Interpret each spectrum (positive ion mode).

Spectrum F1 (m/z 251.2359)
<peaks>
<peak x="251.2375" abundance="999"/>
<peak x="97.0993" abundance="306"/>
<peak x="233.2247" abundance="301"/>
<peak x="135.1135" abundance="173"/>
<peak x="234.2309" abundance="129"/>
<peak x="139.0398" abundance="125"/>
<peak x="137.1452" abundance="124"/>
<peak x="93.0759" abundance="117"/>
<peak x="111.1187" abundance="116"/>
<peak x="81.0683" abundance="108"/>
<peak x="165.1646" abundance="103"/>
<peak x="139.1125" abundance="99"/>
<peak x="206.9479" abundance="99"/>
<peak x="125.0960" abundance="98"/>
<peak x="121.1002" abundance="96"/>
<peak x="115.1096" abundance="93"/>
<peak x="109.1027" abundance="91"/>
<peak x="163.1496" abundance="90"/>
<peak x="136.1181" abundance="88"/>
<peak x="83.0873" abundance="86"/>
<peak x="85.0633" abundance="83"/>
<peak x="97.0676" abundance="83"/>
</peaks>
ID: Tentative composition C17H31O+. It comes off at 7.7 min.

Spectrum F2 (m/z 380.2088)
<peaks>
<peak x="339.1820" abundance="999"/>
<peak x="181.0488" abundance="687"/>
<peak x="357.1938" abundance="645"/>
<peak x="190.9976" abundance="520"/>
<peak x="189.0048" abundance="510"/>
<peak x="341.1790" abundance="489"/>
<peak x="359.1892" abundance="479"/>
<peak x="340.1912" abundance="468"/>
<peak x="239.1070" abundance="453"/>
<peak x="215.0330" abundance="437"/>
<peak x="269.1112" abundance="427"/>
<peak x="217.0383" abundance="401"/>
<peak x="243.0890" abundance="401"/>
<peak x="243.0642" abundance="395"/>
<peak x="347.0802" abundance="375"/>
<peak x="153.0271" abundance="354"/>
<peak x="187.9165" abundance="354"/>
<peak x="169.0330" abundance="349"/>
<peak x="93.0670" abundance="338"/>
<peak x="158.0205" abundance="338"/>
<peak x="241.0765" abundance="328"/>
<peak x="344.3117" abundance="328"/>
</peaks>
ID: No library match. No confident formula. It comes off at 8.1 min.

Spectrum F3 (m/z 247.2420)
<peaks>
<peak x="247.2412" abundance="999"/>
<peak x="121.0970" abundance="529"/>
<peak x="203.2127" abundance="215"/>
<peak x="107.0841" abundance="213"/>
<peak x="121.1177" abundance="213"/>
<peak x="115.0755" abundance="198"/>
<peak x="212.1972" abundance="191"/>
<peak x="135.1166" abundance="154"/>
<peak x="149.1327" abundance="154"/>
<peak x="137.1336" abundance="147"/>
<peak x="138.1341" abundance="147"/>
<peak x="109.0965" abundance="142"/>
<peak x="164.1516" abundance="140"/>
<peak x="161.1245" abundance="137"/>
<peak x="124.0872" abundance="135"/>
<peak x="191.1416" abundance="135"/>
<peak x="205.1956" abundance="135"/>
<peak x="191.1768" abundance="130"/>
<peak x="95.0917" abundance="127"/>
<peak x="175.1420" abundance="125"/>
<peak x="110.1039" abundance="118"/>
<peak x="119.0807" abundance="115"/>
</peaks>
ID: Tentative composition C18H31+. Much of the strong signal is not assigned to this ion. It comes off at 8.1 min.

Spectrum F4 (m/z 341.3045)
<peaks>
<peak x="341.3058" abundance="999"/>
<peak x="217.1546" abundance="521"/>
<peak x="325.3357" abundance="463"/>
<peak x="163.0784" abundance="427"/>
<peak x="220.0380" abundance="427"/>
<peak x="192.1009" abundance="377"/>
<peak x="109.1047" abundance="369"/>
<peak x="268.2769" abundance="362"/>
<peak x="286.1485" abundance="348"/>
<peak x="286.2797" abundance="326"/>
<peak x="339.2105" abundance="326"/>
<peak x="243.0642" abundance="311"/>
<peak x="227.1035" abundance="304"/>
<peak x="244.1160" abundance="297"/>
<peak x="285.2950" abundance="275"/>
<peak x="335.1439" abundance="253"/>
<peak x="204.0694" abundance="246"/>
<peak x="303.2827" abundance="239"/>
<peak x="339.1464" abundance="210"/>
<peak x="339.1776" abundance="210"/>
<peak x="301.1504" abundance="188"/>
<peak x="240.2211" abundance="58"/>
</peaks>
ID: Ion formula C21H41O3+; adduct and structure open. A better scan would help confirm this. Much of the strong signal is not assigned to this ion. It comes off at 8.1 min.

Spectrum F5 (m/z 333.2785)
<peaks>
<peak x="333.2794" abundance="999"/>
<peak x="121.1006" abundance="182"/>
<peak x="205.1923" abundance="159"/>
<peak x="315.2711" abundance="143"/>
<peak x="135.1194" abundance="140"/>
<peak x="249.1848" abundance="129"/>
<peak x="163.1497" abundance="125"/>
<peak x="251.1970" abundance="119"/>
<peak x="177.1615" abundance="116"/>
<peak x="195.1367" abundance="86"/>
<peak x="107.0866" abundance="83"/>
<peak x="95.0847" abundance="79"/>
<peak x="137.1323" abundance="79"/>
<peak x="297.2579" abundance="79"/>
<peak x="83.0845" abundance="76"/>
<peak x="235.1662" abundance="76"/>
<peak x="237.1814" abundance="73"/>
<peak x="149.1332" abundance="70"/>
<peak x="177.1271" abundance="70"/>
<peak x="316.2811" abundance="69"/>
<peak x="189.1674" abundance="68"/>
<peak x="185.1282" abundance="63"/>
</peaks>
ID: Ion formula C22H37O2+; adduct and structure open. It comes off at 8.0 min.

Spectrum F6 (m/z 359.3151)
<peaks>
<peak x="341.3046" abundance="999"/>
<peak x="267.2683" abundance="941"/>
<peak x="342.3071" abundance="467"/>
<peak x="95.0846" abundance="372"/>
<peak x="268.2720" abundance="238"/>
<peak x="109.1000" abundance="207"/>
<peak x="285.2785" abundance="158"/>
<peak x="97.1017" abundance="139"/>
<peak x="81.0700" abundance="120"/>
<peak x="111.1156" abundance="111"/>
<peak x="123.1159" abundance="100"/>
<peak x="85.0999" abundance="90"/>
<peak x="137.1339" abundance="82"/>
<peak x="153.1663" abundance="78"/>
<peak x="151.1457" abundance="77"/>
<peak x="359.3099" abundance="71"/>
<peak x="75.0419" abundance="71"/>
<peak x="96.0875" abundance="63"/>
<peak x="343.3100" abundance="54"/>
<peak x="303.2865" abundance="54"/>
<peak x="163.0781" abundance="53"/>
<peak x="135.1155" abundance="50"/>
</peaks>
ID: Likely the lipid MG 18:0 (C21H42O4, [M+H]+). It comes off at 8.1 min.
Assigned peaks: 81.0700: C6H9+ | 85.0999: C6H13+ | 95.0846: C7H11+ | 97.1017: C7H13+ | 109.1000: C8H13+ | 111.1156: C8H15+ | 123.1159: C9H15+ | 135.1155: C10H15+ | 267.2683: C18H35O+ loss of C3H8O3 | 285.2785: C18H37O2+ loss of C3H6O2 | 303.2865: C18H39O3+ loss of C3H4O | 341.3046: C21H41O3+ loss of H2O

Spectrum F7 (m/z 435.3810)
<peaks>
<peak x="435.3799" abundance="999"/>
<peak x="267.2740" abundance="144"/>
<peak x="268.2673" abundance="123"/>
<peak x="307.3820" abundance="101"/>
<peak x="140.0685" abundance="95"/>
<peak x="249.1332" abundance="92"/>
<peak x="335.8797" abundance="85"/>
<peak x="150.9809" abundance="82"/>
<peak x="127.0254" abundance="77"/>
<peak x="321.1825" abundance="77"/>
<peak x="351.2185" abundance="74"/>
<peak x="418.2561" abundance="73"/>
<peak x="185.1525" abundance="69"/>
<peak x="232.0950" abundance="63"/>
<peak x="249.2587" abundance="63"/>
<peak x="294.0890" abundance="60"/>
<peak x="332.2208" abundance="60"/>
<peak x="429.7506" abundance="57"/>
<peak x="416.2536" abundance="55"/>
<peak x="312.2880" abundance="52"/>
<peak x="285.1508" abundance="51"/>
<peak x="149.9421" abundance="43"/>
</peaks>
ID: Tentative composition C26H52NaO3+. This ion alone may not settle the call. It comes off at 7.8 min.

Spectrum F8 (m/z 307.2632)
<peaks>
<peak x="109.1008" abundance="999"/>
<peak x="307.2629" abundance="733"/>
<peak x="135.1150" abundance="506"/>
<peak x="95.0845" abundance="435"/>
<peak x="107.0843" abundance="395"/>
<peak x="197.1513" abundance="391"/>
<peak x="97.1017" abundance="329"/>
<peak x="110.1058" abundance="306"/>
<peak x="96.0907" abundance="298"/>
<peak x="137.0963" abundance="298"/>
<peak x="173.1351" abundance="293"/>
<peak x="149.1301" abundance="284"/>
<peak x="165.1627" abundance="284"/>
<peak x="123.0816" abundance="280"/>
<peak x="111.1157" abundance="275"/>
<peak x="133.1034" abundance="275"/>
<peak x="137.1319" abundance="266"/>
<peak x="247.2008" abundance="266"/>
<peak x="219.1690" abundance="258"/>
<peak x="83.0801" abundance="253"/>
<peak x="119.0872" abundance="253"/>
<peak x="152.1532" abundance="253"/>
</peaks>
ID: Ion formula C20H35O2+; adduct and structure open. It comes off at 7.8 min.

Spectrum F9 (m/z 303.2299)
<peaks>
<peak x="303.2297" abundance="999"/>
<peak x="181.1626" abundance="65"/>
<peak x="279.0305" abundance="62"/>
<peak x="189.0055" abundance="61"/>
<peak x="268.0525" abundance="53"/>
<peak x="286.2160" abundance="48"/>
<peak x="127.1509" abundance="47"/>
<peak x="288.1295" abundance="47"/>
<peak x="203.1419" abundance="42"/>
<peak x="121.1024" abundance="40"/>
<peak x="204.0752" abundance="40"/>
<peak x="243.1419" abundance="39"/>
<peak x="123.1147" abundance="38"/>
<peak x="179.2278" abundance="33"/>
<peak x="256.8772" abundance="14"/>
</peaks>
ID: Tentative composition C18H32NaO2+. This ion alone may not settle the call. It comes off at 7.7 min.

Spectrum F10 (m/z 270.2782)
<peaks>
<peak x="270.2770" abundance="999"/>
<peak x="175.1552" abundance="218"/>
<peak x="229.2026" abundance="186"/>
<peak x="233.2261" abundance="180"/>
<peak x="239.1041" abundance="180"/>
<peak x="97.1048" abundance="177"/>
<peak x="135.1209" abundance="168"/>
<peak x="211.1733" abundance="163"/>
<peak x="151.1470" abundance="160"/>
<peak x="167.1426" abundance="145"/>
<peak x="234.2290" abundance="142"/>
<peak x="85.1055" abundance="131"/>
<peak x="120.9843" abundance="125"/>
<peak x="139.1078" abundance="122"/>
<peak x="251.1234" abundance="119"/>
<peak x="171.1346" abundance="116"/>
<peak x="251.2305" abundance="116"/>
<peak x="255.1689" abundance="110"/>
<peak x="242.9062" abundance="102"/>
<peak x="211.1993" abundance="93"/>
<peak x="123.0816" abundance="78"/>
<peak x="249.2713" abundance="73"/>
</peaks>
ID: Tentative composition C17H36NO+. A better scan would help confirm this. Much of the strong signal is not assigned to this ion. It comes off at 8.0 min.

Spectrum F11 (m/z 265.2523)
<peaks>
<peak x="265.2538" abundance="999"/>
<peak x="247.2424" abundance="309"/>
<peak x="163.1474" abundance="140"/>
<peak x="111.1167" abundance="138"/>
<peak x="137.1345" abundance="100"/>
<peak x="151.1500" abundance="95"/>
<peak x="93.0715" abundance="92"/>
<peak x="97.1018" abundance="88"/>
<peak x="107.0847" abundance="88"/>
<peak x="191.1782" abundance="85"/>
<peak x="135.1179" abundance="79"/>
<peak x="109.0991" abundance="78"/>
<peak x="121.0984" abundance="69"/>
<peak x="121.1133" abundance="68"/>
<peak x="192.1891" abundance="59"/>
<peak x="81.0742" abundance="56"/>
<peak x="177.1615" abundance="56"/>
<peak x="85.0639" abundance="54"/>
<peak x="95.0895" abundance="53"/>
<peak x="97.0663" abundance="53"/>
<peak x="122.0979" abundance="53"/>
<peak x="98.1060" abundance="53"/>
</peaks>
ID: Ion formula C18H33O+; adduct and structure open. It comes off at 8.0 min.

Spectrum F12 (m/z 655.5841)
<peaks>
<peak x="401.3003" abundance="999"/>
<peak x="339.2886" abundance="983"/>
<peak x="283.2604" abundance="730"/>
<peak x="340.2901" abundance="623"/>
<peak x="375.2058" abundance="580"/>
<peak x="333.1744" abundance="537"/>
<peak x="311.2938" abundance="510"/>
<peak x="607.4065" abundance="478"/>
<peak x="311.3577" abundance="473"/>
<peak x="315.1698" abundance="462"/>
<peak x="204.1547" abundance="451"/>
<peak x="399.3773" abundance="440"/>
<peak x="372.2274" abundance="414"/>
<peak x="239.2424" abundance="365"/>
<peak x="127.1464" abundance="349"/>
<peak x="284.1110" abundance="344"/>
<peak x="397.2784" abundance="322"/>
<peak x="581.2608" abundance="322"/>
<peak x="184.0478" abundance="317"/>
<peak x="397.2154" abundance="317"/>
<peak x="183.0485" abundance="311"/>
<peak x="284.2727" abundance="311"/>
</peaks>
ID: Tentative composition C38H80NaO6+. This ion alone may not settle the call. Much of the strong signal is not assigned to this ion. It comes off at 7.9 min.

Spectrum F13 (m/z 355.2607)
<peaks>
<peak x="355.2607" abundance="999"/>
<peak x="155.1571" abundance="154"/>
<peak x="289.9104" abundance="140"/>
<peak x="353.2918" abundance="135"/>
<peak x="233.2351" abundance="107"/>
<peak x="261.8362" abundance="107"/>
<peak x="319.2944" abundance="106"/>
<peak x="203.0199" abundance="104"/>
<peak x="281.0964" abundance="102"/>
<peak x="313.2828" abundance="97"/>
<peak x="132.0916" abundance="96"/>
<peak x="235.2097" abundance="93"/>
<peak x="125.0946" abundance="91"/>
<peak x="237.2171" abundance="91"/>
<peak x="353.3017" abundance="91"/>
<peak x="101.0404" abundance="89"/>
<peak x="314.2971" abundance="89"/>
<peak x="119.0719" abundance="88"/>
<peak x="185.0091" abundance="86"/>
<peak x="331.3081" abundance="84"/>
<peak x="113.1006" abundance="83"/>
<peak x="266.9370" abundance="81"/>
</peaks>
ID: Ion formula C22H36NaO2+; adduct and structure open. This ion alone may not settle the call. It comes off at 8.0 min.

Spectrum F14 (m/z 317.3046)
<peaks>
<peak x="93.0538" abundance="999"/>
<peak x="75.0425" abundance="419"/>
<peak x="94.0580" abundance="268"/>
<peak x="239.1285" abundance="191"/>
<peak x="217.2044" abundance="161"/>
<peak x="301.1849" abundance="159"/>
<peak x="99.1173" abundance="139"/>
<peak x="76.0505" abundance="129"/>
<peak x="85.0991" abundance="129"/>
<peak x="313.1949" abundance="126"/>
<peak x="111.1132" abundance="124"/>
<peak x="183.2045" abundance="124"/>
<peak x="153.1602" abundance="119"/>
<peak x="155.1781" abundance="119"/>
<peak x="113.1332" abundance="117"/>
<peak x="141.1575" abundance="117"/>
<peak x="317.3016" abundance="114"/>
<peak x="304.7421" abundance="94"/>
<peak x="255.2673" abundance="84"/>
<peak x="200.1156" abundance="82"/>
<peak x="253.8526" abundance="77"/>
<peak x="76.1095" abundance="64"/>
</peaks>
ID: C19H41O3+; most likely C19H40O3 as [M+H]+. No structure assigned. Much of the strong signal is not assigned to this ion. It comes off at 7.9 min.

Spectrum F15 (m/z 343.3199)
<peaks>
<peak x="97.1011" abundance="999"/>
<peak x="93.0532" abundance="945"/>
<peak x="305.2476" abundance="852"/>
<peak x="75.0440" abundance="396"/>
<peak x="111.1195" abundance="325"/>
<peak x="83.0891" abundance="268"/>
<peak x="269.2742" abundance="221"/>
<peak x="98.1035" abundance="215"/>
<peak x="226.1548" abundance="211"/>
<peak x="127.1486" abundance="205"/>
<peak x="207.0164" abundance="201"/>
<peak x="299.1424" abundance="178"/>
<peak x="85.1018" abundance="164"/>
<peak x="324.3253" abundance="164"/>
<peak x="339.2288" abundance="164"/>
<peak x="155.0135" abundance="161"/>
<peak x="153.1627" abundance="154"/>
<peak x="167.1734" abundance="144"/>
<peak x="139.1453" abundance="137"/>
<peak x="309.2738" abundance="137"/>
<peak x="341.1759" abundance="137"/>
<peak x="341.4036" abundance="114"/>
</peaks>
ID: Tentatively the lipid MG O-18:1 (C21H42O3, [M+H]+). It comes off at 8.0 min.

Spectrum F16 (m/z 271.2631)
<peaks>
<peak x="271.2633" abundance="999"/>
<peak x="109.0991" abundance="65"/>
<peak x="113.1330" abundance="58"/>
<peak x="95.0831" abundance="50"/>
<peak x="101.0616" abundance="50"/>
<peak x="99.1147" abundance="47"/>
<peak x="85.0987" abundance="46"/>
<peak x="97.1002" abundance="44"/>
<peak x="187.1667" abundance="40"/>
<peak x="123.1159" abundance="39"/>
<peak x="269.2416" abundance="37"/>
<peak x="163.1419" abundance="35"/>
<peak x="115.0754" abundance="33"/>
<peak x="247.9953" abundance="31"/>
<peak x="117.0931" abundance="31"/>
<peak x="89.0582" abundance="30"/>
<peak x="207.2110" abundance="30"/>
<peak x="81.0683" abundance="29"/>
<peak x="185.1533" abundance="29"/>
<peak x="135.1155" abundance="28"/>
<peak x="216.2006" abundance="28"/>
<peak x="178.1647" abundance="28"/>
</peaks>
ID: Ion formula C17H35O2+; adduct and structure open. It comes off at 8.1 min.

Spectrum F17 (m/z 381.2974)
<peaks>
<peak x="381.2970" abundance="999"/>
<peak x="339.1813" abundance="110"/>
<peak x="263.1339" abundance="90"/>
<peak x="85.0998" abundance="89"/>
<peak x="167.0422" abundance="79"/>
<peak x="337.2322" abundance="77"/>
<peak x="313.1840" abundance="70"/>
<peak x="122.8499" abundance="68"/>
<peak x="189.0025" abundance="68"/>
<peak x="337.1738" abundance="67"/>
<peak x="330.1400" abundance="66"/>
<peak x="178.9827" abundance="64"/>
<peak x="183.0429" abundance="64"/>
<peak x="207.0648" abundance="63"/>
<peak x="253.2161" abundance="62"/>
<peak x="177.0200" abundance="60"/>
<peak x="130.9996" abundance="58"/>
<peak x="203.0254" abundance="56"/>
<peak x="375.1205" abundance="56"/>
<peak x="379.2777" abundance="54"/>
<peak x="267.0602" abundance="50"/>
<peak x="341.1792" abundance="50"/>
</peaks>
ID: Ion formula C21H42NaO4+; adduct and structure open. This ion alone may not settle the call. It comes off at 8.2 min.

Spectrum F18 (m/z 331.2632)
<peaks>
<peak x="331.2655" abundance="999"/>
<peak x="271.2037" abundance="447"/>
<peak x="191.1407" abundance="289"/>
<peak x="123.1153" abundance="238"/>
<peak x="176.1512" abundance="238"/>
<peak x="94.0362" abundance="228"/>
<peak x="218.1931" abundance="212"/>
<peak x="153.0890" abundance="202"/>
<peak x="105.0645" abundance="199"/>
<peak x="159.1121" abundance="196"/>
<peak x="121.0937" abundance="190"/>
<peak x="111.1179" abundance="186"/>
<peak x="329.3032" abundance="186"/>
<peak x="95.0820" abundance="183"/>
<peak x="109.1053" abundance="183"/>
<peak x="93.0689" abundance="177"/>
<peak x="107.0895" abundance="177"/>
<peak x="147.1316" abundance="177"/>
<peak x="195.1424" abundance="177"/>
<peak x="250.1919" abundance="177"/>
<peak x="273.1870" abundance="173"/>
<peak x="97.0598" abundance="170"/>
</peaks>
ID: Tentative composition C22H35O2+. Much of the strong signal is not assigned to this ion. It comes off at 7.7 min.

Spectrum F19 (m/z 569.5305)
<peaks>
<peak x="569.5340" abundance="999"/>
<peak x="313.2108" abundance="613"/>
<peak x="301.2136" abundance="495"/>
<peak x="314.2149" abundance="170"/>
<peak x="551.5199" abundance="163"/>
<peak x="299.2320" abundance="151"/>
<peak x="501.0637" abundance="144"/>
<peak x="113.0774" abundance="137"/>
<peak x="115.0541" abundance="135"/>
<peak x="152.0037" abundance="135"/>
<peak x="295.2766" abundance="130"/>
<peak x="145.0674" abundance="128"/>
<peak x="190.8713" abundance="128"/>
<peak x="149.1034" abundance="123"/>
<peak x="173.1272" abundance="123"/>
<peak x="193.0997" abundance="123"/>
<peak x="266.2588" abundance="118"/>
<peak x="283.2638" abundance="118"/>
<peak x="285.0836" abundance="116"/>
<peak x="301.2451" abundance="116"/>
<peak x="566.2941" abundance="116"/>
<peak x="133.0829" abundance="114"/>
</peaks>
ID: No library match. Tentative formulas, best first: C34H69N2O4+ (score 0.37, explains 54%). Losses from the precursor: H2O to 551.5199. Low-mass fragments fit 115.0541 C9H7+. It comes off at 8.0 min.

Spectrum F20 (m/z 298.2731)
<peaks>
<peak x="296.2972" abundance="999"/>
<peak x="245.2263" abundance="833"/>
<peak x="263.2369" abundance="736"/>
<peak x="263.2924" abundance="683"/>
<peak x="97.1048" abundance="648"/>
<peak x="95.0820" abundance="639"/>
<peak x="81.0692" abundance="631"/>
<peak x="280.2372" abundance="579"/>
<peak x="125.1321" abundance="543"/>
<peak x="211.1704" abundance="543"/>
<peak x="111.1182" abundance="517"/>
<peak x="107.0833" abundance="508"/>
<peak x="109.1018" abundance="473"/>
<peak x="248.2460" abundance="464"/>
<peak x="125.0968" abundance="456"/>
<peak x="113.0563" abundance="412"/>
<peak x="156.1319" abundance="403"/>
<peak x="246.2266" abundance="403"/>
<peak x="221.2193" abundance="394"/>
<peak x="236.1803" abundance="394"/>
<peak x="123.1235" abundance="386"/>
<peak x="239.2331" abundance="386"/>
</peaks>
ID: Tentative composition C18H36NO2+. Much of the strong signal is not assigned to this ion. It comes off at 7.7 min.

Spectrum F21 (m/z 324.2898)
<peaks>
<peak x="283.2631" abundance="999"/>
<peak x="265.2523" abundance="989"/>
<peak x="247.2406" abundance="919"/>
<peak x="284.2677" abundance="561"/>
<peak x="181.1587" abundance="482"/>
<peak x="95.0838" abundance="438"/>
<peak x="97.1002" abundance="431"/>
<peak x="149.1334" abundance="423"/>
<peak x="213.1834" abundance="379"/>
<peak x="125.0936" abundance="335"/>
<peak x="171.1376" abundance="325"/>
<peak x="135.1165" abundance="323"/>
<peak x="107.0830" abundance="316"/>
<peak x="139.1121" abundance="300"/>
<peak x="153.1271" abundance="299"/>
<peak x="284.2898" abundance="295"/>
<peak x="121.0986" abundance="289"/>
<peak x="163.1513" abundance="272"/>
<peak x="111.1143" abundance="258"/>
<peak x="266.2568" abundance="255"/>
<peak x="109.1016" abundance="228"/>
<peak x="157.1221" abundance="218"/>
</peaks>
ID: Tentative composition C20H38NO2+. It comes off at 8.1 min.
Assigned peaks: 97.1002: C7H13+ | 109.1016: C8H13+ | 135.1165: C10H15+ | 139.1121: C9H15O+ | 149.1334: C11H17+ | 153.1271: C10H17O+ | 157.1221: C9H17O2+ | 171.1376: C10H19O2+ | 181.1587: C12H21O+ | 213.1834: C13H25O2+ | 247.2406: C18H31+ loss of C2H7NO2 | 265.2523: C18H33O+ loss of C2H5NO | 283.2631: C18H35O2+ loss of C2H3N

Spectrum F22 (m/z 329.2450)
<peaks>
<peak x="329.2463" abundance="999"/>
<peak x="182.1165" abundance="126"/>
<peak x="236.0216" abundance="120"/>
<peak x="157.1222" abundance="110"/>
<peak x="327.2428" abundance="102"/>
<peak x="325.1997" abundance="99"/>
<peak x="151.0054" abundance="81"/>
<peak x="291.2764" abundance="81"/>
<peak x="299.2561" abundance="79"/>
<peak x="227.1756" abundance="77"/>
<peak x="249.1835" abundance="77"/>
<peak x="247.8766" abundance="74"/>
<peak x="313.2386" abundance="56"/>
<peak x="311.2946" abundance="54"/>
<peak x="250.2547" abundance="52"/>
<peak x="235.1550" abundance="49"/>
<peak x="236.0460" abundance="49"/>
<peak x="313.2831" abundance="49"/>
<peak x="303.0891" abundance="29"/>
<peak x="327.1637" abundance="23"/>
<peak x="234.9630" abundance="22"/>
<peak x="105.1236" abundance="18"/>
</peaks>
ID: Ion formula C20H34NaO2+; adduct and structure open. This ion alone may not settle the call. It comes off at 7.8 min.

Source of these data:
Species named by the depositors: Homo sapiens
MS platform: maXis
Sample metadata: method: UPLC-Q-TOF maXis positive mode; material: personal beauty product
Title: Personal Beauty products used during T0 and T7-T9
